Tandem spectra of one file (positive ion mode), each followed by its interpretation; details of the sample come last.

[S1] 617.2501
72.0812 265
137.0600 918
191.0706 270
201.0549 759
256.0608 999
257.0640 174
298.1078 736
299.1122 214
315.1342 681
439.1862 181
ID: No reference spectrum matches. No confident formula. Small ions: 137.0600 C8H9O2+, 72.0812 C4H10N+. It comes off at 3.5 min.

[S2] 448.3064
81.0701 187 C6H9+
86.0966 132 C5H12N+
93.0700 162 C7H9+
95.0857 162 C7H11+
107.0857 123 C8H11+
109.1014 134 C8H13+
121.1013 182 C9H13+
135.1171 133 C10H15+
245.1387 137 C12H21O5+
448.3063 999 C26H42NO5+ precursor
ID: Best ion formula, uncertain: C26H42NO5+. It comes off at 3.7 min.

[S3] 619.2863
67.0547 208 C5H7+
81.0701 137 C6H9+
93.0700 85 C7H9+
95.0856 148 C7H11+
107.0857 89 C8H11+
167.9799 146
283.0193 999 C6H13NaO9P+
337.2753 91
423.1883 203
484.2427 137
ID: A weak lead: LPI 18:2, C27H49O12P, [M+Na]+. This ion alone may not settle the call. It comes off at 4.7 min.

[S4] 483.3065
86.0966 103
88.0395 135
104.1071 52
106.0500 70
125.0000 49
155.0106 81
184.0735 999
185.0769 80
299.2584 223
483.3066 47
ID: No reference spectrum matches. No confident formula. Small ions: 106.0500 C3H8NO3+, 104.1071 C5H14NO+, 88.0395 C3H6NO2+, 86.0966 C5H12N+. It comes off at 4.7 min.

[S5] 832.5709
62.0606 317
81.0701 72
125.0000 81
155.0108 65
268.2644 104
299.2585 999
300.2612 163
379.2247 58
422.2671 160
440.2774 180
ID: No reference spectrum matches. No confident formula. Small ions: 81.0701 C6H9+, 62.0606 C2H8NO+. It comes off at 4.8 min.

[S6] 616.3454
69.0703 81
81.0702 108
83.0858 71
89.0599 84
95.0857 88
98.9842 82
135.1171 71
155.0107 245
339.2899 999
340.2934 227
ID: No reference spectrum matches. No confident formula. Small ions: 135.1171 C10H15+, 95.0857 C7H11+, 89.0599 C4H9O2+, 83.0858 C6H11+, 81.0702 C6H9+, 69.0703 C5H9+. It comes off at 5.1 min.

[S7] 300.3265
57.0704 92 C4H9+
69.0703 97 C5H9+
71.0860 49 C5H11+
83.0857 94 C6H11+
97.1013 100 C7H13+
189.1276 53
240.2326 116
282.3159 999 C19H40N+
283.3192 260
300.3267 226 C19H42NO+ precursor
ID: Ion C19H42NO+, likely [M+H]+ of C19H41NO; structure open. It comes off at 5.3 min.
Structure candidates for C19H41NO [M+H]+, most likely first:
  1-aminononadecan-2-ol, CCCCCCCCCCCCCCCCCC(O)CN (0.11)
  other (0.89)

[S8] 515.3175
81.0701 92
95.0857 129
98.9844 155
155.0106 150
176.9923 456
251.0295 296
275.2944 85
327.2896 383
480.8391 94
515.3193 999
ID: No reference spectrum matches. No confident formula. Small ions: 95.0857 C7H11+, 81.0701 C6H9+. It comes off at 5.6 min.

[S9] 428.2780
57.0705 207 C4H9+
71.0860 188 C5H11+
85.0286 551 C4H5O2+
85.1014 142 C6H13+
95.0856 218 C7H11+
109.1014 177 C8H13+
149.0963 186 C10H13O+
151.0756 388 C9H11O2+
155.0106 999 C3H8O5P+
313.2740 338
ID: Likely the lipid LPA 16:0 (C19H39O7P, [M+NH4]+). It comes off at 5.7 min.

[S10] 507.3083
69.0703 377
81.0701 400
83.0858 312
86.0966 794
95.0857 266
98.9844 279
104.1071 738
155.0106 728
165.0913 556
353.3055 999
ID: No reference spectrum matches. No confident formula. Small ions: 165.0913 C10H13O2+, 104.1071 C5H14NO+, 95.0857 C7H11+, 86.0966 C5H12N+, 83.0858 C6H11+, 81.0701 C6H9+, 69.0703 C5H9+. Possible markers: 104.1071 (choline). It comes off at 5.8 min.

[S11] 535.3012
57.0705 189 C4H9+
81.0702 140 C6H9+
91.8902 108
91.8929 130
95.0856 119 C7H11+
117.0547 187 C5H9O3+
176.9926 592 C3H7NaO5P+
195.0032 999 C3H9NaO6P+
341.3055 427 C21H41O3+
535.3025 139 C24H49NaO9P+ precursor
ID: Likely the lipid LPG 18:0 (C24H49O9P, [M+Na]+). It comes off at 6.0 min.

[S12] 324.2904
60.0449 108 C2H6NO+
62.0606 347 C2H8NO+
81.0701 64 C6H9+
95.0856 67 C7H11+
107.0856 62 C8H11+
109.1014 64 C8H13+
110.0602 99 C6H8NO+
264.2688 127 C18H34N+
292.2639 999 C19H34NO+
293.2673 276
ID: Ion C20H38NO2+, likely [M+H]+ of C20H37NO2; structure open. It comes off at 6.4 min.

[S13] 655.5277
59.0497 385 C3H7O+
60.0449 403 C2H6NO+
81.0701 481 C6H9+
83.0858 277 C6H11+
95.0857 468 C7H11+
97.1014 301 C7H13+
106.0500 842 C3H8NO3+
145.0610 999 C5H9N2O3+
280.2637 568 C18H34NO+
308.2587 705 C19H34NO2+
ID: Ion C37H71N2O7+, likely [M+H]+ of C37H70N2O7; structure open. It comes off at 6.8 min.
Structure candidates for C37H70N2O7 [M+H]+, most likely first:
  CC(C)CCCCCCCCCCCC(=O)OC(CCCCCCCCCCCC(C)C)CC(=O)NCC(=O)NC(CO)C(=O)O (0.30)
  NAGlySer 15:0/17:0, CCCCCCCCCCCCCCC(=O)OC(CCCCCCCC)CCCCCCCC(=O)NCC(=O)NC(CO)C(=O)O (0.03)
  other (0.67)

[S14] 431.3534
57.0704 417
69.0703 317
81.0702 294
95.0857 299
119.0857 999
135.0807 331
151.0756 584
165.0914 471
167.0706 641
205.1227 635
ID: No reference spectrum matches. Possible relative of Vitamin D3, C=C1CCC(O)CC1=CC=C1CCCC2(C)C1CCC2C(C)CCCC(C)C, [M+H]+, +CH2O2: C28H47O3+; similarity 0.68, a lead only. Ranked ion formulas (unconfirmed): C28H47O3+ 0.48. Small ions: 167.0706 C9H11O3+, 165.0914 C10H13O2+, 151.0756 C9H11O2+, 135.0807 C9H11O+, 119.0857 C9H11+, 95.0857 C7H11+, 81.0702 C6H9+, 69.0703 C5H9+, 57.0704 C4H9+. It comes off at 6.8 min.

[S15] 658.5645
57.0704 167 C4H9+
69.0703 135 C5H9+
81.0702 213 C6H9+
95.0856 280 C7H11+
109.1015 182 C8H13+
121.1014 134 C9H13+
123.1171 158 C9H15+
135.1170 168 C10H15+
285.2428 999 C17H33O3+
286.2466 188
ID: Ion C38H76NO7+, likely [M+NH4]+ of C38H72O7; structure open. Likely class: Glycerolipids. It comes off at 7.0 min.

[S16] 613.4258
81.0701 478 C6H9+
93.0700 525 C7H9+
95.0856 600 C7H11+
107.0856 612 C8H11+
119.0857 999 C9H11+
133.1013 662 C10H13+
135.1170 400 C10H15+
145.1014 829 C11H13+
147.1170 402 C11H15+
159.1170 528 C12H15+
ID: Best ion formula, uncertain: C41H57O4+. It comes off at 7.2 min.

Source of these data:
Sample origin: Mus musculus
Acquired on: Q Exactive
Sample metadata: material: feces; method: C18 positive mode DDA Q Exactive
Study: Maternal Infant Mouse Antibiotics
Keywords: antibiotics, milk
MassIVE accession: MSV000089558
